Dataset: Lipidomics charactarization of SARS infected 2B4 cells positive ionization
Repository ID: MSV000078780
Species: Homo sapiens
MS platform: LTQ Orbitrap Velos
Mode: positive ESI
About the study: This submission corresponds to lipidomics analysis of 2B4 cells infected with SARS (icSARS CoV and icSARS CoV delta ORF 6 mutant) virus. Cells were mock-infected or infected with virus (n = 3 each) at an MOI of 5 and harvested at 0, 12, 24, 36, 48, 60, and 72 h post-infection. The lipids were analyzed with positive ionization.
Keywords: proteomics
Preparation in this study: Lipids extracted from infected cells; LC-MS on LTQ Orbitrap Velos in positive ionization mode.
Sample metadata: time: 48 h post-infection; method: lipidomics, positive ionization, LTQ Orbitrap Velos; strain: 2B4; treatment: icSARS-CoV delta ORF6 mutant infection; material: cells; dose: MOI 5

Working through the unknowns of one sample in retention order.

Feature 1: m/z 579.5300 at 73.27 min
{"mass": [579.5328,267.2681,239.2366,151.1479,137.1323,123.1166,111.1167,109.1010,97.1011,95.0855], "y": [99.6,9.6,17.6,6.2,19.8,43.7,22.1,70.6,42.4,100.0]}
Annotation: Ion formula probably C37H71O4+.
Fragment ions: 95.0855 = C7H11+ | 97.1011 = C7H13+ | 109.1010 = C8H13+ | 111.1167 = C8H15+ | 123.1166 = C9H15+ | 137.1323 = C10H17+ | 151.1479 = C11H19+ | 239.2366 = C16H31O+ | 267.2681 = C18H35O+ | 579.5328 = C37H71O4+ precursor

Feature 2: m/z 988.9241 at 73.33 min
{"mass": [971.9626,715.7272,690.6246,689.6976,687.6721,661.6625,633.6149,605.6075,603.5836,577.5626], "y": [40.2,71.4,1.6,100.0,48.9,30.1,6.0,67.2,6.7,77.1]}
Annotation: Ion formula probably C63H122NO6+. A better scan would help confirm this.

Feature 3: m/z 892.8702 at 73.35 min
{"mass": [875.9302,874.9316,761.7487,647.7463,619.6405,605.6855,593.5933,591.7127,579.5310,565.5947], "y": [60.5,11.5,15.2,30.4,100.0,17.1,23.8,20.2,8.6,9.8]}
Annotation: Ion formula probably C57H114NO5+. A better scan would help confirm this.

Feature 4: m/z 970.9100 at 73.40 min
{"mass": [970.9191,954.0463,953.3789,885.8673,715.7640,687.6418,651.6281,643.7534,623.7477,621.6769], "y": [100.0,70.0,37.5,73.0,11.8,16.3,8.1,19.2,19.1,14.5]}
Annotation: Ion formula probably C63H120NO5+. A better scan would help confirm this.

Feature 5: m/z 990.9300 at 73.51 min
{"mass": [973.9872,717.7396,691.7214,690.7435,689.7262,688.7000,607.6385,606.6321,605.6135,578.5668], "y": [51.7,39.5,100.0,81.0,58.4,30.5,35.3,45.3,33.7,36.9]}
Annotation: Ion formula probably C63H122NO6+. What was isolated is the M+2 isotope of that ion.

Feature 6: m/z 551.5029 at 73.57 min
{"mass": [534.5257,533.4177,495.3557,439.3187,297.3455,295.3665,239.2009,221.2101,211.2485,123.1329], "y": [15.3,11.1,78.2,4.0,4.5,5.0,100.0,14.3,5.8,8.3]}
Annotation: The ion is C35H67O4+. A better scan would help confirm this.

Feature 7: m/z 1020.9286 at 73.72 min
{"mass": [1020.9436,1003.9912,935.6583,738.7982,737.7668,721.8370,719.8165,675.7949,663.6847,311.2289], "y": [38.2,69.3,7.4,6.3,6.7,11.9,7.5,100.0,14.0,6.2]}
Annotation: Ion formula probably C67H122NO5+. This ion alone may not settle the call.

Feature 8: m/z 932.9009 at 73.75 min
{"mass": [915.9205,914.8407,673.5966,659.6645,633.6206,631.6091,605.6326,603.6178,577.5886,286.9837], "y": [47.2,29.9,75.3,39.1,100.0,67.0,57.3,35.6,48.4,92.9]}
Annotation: Ion formula probably C60H118NO5+. A better scan would help confirm this.

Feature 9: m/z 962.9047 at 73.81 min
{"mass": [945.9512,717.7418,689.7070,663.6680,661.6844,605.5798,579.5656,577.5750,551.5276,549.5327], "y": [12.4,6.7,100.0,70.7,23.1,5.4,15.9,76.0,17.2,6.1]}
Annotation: Ion formula probably C61H120NO6+. A better scan would help confirm this.

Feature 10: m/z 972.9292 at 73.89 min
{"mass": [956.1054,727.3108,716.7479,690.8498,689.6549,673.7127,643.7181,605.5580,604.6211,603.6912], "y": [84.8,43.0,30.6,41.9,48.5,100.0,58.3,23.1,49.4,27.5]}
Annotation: The ion is C63H122NO5+. A better scan would help confirm this.

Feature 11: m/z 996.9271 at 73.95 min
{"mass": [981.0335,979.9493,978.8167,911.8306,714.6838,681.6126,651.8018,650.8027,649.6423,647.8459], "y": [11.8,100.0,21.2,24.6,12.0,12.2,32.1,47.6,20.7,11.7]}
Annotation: Ion formula probably C65H122NO5+. A better scan would help confirm this.

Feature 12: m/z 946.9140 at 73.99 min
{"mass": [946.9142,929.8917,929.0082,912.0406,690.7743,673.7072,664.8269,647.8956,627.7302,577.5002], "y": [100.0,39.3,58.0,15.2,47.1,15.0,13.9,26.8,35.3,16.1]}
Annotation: Ion formula probably C61H120NO5+. A better scan would help confirm this.

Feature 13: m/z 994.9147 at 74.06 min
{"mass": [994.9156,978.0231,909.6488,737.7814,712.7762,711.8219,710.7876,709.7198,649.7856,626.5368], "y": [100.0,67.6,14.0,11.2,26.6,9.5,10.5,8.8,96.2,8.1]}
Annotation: Ion formula probably C63H121NNaO5+. This ion alone may not settle the call.

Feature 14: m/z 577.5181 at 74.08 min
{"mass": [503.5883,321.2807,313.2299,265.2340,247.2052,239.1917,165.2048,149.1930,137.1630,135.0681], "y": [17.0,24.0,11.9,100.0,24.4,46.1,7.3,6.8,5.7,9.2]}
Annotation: The ion is C37H69O4+. A better scan would help confirm this.

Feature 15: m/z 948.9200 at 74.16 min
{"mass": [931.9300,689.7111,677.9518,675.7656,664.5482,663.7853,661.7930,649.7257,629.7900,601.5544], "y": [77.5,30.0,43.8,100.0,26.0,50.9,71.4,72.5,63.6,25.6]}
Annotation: Ion formula probably C61H120NO5+. What was isolated is the M+2 isotope of that ion.

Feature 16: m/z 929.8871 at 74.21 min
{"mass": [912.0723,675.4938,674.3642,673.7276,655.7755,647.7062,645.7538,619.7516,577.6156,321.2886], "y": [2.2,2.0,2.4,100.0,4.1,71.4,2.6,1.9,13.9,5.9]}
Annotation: Ion formula probably C61H117O5+. A better scan would help confirm this.

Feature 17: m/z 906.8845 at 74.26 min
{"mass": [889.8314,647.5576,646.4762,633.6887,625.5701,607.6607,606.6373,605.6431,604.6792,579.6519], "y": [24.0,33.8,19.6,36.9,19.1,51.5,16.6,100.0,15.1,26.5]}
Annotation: Ion formula probably C58H116NO5+. A better scan would help confirm this.

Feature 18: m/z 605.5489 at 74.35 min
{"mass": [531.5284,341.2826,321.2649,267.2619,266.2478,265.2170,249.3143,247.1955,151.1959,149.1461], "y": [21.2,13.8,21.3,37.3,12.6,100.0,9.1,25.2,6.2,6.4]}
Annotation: Ion formula probably C39H73O4+.

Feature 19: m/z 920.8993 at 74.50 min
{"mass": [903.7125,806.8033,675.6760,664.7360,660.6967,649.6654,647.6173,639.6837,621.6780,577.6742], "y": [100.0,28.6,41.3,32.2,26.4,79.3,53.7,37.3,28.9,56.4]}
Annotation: Ion formula probably C59H118NO5+. A better scan would help confirm this.

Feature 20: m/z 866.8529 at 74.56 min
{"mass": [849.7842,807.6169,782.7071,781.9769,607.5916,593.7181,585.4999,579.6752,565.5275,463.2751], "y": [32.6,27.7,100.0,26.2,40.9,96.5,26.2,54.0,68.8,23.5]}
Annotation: Ion formula probably C55H112NO5+. A better scan would help confirm this.

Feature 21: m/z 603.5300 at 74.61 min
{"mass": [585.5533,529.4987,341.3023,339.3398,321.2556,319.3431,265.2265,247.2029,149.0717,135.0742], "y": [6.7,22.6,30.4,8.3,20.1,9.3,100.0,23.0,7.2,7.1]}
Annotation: Ion formula probably C39H71O4+. A better scan would help confirm this.

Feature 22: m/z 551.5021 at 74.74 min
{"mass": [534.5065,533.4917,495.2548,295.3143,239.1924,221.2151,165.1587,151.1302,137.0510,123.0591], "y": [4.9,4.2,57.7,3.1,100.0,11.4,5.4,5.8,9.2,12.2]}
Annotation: The ion is C35H67O4+. A better scan would help confirm this.

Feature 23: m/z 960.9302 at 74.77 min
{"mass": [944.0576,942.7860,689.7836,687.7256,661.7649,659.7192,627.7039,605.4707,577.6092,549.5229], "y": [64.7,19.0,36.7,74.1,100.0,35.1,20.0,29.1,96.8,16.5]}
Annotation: Ion formula probably C62H122NO5+. A better scan would help confirm this.

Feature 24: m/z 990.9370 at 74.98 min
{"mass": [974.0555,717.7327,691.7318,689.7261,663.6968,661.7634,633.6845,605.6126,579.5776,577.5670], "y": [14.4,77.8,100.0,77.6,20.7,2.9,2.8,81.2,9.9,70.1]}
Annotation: Ion formula probably C63H124NO6+. Likely class: Glycerolipids. A better scan would help confirm this. Confidence 0.87.
Fragment ions: 691.7318 = C47H95O2+

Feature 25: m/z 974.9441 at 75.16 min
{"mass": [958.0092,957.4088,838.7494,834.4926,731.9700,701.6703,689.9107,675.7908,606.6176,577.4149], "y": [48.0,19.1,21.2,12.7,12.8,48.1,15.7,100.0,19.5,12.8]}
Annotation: Ion formula probably C63H124NO5+.

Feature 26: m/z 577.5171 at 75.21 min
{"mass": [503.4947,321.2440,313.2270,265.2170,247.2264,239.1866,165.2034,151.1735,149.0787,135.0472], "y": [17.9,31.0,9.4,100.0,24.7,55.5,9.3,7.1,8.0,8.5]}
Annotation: Ion formula probably C37H69O4+. A better scan would help confirm this. Confidence 0.81.
Fragment ions: 247.2264 = C14H31O3+ | 265.2170 = C17H29O2+

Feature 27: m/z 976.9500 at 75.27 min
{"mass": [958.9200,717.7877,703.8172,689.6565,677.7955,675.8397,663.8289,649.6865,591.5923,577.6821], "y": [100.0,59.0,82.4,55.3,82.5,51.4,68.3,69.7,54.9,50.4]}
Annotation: Ion formula probably C63H124NO5+. What was isolated is the M+2 isotope of that ion.

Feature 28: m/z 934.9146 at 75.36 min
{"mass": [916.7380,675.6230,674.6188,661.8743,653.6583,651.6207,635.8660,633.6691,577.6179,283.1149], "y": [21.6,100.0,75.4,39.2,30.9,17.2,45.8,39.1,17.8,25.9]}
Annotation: Ion formula probably C60H120NO5+. A better scan would help confirm this. Much of the strong signal is not assigned to this ion.

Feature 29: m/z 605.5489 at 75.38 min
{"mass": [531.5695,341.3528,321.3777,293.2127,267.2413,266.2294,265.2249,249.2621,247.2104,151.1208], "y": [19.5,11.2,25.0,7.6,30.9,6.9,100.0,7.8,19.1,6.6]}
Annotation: The ion is C39H73O4+. A better scan would help confirm this. Much of the strong signal is not assigned to this ion.

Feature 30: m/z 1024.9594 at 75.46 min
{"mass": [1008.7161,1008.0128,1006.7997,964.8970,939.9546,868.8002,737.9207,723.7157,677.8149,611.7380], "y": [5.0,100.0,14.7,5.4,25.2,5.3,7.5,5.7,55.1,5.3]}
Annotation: Ion formula probably C67H126NO5+. A better scan would help confirm this. Much of the strong signal is not assigned to this ion.

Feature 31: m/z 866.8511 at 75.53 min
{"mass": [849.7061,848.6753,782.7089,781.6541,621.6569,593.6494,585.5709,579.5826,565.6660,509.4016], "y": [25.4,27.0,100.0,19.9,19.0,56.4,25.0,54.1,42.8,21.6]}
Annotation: Ion formula probably C55H112NO5+. A better scan would help confirm this.

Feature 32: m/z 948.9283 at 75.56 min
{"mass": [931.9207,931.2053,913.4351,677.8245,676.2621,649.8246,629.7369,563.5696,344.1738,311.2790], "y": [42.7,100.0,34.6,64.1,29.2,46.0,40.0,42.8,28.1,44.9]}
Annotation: Ion formula probably C61H122NO5+. A better scan would help confirm this.

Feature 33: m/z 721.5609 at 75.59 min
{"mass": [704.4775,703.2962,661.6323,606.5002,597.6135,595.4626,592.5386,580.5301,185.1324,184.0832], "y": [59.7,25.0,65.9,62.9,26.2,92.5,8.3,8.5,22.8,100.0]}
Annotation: Ion formula probably C42H78N2O5P+. A better scan would help confirm this.

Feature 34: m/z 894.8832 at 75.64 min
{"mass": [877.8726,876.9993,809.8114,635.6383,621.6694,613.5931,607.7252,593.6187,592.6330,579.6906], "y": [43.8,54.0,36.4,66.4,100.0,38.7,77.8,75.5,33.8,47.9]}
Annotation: Ion formula probably C57H116NO5+. A better scan would help confirm this.
